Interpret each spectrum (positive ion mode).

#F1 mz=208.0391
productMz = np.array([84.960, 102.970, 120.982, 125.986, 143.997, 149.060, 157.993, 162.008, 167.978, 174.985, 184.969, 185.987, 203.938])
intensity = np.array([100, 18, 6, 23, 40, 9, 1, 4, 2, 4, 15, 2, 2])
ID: Likely inorganic or metal-containing ion. tR 0.2 min.

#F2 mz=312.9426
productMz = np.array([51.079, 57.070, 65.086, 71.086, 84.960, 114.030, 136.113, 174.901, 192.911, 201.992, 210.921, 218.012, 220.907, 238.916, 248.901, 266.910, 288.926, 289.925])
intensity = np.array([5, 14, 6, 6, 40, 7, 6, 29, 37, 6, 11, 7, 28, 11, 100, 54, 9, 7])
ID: Likely inorganic or metal-containing ion. tR 0.2 min.

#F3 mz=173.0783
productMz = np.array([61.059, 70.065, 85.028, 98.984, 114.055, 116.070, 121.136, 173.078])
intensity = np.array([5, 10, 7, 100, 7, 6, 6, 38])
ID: Low-mass fragments fit 116.070 C5H10NO2+, 114.055 C5H8NO2+, 70.065 C4H8N+. tR 0.2 min.

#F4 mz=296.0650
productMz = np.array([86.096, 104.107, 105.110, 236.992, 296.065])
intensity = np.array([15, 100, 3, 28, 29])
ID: Likely Glycero-3-phosphocholine, C[N+](C)(C)CCOP(=O)([O-])OCC(O)CO (C8H20NO6P, [M+K]+). Likely class: Glycerophospholipids. tR 0.3 min.
Chance of each structure for C8H20NO6P [M+K]+: Glycero-3-phosphocholine, C[N+](C)(C)CCOP(=O)([O-])OCC(O)CO, p=0.87; not listed, p=0.13
Assigned peaks: 296.065: precursor; 236.992: C5H11KO6P+ from *CCOP(=O)([O-])OCC(O)CO; 104.107: C5H14NO+ choline; 86.096: C5H12N+

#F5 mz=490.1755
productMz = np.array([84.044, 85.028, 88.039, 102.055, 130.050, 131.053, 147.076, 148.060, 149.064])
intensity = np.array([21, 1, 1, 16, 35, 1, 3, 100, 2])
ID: Probably not a sample metabolite as such: magnesium adduct ion, MgC17H30N4O11+. tR 0.3 min.

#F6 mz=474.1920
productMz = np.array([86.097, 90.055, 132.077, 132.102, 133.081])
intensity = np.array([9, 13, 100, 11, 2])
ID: Low-mass fragments fit 132.102 C6H14NO2+, 90.055 C3H8NO2+, 86.097 C5H12N+. tR 0.3 min.

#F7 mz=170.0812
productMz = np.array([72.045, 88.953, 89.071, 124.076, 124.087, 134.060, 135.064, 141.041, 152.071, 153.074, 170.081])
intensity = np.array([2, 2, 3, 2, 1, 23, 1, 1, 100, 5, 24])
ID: Likely pyridoxine, Cc1ncc(CO)c(CO)c1O (C8H11NO3, [M+H]+). Likely class: Pyridines and derivatives. tR 0.4 min.
Chance of each structure for C8H11NO3 [M+H]+: pyridoxine, Cc1ncc(CO)c(CO)c1O, p=0.90; not listed, p=0.10
Assigned peaks: 170.081: precursor; 152.071: C8H10NO2+; 134.060: C8H8NO+

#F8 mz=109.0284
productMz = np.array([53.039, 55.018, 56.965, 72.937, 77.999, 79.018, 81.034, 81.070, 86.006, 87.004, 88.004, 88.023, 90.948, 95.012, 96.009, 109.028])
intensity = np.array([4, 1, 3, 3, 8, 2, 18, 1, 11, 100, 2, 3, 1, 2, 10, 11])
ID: Composition C6H5O2+; not identified further. Much of the strong signal is not assigned to this ion. tR 0.4 min.

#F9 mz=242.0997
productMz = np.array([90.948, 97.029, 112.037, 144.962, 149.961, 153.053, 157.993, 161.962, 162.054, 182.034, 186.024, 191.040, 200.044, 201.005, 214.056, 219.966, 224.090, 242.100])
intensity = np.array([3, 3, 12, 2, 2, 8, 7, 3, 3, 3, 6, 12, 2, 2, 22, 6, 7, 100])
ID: Composition C9H17NNaO5+; not identified further. tR 0.5 min.

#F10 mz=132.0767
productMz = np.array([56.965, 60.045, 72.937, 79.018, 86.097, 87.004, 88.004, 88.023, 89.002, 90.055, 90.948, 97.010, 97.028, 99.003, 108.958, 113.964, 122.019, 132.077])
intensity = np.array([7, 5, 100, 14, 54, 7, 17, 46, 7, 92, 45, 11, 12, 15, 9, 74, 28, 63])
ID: Composition C4H10N3O2+; not identified further. Much of the strong signal is not assigned to this ion. tR 0.5 min.

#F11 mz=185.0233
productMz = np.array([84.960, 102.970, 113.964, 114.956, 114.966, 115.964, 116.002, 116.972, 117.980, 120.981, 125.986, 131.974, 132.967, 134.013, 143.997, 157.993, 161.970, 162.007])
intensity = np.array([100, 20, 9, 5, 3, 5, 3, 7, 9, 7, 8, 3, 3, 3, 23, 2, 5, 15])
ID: Probably not a sample metabolite as such: calcium adduct ion, CaC5H9N2O3+. tR 0.7 min.

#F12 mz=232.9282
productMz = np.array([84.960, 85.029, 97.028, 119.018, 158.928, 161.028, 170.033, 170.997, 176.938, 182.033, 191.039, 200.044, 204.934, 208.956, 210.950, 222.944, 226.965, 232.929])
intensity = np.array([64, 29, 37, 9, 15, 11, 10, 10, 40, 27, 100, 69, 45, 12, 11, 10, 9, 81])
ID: Likely inorganic or metal-containing ion. This scan alone may not settle the call. tR 0.8 min.

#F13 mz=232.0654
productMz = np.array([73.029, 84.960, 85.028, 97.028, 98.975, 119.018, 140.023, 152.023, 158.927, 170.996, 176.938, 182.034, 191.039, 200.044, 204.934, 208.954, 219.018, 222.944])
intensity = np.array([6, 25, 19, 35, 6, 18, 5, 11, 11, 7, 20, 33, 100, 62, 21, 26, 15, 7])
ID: Low-mass fragments fit 97.028 C5H5O2+, 85.028 C4H5O2+, 73.029 C3H5O2+. tR 0.9 min.

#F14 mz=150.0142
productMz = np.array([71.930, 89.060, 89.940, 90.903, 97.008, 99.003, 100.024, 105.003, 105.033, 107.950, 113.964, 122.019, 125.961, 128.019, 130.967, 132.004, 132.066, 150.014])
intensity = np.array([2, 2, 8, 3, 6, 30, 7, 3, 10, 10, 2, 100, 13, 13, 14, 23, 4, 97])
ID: Losses from the precursor: H2O to 132.004, CO to 122.019. tR 0.9 min.

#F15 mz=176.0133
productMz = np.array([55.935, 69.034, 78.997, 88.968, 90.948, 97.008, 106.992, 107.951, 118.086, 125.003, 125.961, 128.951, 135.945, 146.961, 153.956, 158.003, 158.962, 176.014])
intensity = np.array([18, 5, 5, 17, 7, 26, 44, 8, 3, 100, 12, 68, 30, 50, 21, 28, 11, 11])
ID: Losses from the precursor: H2O to 158.003. Low-mass fragments fit 69.034 C4H5O+. tR 0.9 min.

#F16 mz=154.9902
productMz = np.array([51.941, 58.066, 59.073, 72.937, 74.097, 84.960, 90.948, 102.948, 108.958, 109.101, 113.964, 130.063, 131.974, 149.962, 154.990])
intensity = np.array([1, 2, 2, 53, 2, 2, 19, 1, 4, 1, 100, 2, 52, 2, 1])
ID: Likely inorganic or metal-containing ion. tR 0.9 min.

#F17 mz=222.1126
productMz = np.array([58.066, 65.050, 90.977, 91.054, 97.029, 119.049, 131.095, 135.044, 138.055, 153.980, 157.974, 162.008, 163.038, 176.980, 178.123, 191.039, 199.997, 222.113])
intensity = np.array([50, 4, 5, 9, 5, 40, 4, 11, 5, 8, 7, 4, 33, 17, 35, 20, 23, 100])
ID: Best ion formula, uncertain: C12H16NO3+. tR 1.0 min.
Assigned peaks: 222.113: precursor; 178.123: C11H16NO+; 163.038: C9H7O3+; 138.055: C7H8NO2+; 135.044: C8H7O2+; 119.049: C8H7O+; 97.029: C5H5O2+; 91.054: C7H7+; 58.066: C3H8N+

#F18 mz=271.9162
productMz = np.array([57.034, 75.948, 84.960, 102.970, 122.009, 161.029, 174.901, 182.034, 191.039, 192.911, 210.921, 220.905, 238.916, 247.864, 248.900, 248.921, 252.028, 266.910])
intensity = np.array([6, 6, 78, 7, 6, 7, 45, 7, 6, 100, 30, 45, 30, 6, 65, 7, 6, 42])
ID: Likely inorganic or metal-containing ion. tR 1.0 min.

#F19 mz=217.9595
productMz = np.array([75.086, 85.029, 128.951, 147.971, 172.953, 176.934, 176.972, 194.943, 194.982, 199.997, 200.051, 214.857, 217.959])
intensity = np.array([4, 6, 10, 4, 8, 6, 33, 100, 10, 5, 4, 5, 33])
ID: Likely inorganic or metal-containing ion. tR 1.0 min.

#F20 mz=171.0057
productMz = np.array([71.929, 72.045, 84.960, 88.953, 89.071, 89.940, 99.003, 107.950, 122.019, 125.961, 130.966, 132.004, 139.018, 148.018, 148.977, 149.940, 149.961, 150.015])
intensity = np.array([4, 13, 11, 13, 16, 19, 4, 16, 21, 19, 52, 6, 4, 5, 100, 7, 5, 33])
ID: Likely inorganic or metal-containing ion. tR 1.3 min.

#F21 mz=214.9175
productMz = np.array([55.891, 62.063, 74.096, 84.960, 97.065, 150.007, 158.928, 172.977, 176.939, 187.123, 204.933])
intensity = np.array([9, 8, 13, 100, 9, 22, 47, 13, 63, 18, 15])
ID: Likely inorganic or metal-containing ion. tR 1.4 min.

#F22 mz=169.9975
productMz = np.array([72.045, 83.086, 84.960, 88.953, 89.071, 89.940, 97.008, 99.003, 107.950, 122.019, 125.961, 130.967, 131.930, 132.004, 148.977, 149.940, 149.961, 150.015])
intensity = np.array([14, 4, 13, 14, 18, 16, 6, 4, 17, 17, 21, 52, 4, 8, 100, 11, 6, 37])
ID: Likely inorganic or metal-containing ion. tR 1.5 min.

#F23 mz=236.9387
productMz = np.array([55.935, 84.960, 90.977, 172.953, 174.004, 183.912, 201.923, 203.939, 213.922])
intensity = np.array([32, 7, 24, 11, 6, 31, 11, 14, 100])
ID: Likely inorganic or metal-containing ion. tR 1.6 min.

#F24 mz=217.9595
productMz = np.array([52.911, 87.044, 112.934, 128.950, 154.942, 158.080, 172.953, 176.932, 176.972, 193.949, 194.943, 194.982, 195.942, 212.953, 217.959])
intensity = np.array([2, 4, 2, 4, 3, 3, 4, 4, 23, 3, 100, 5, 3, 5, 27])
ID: Likely inorganic or metal-containing ion. tR 1.7 min.

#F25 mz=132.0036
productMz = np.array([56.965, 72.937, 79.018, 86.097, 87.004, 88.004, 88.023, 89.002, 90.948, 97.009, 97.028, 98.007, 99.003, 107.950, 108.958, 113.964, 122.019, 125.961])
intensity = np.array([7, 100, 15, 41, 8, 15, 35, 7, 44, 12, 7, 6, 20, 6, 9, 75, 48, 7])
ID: Unassigned. tR 1.8 min.

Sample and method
Study organism: Homo sapiens
Acquired on: Q Exactive
Preparation in this study: Thermo Q Exactive, C18 reversed-phase UHPLC, positive polarity data-dependent LC-MS/MS.
Study design: Commercial baby formula products were profiled by untargeted LC-MS/MS as part of a food metabolomics project. The design is a small set of different formula products plus a solvent blank, without replicates.
Product: Abbot Pro Advance
Method: C18 RP-UHPLC, positive mode, Q Exactive
Material: baby formula
Dataset: FOOD Project - Baby Formula
Accession: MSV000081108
